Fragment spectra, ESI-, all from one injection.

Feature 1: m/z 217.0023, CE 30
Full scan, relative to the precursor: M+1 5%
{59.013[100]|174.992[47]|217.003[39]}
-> Mass differences fit C2H2O to 174.992. Candidate ion formulas, none certain: C4H11O6P2- 0.19. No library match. RT = 20.0 min

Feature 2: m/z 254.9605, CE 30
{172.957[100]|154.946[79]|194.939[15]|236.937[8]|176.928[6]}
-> Reads as inorganic or metal-containing ion. The spectrum may be mixed. RT = 20.0 min

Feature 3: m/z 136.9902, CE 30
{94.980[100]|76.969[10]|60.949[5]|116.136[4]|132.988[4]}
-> Reads as inorganic or metal-containing ion. A better scan would help confirm this. RT = 20.0 min

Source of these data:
Sample origin: Mus musculus
Acquired on: Thermo Q Exactive HF-X Orbitrap
This injection: treatment: fed (control); extract: acetonitrile/methanol/water 4/4/2; genotype: wild type; material: Liver; method: HILIC negative mode; chromatography: HILIC; Merck ZIC-HILIC (2.1x100 mm, 3.5 μm)
Project: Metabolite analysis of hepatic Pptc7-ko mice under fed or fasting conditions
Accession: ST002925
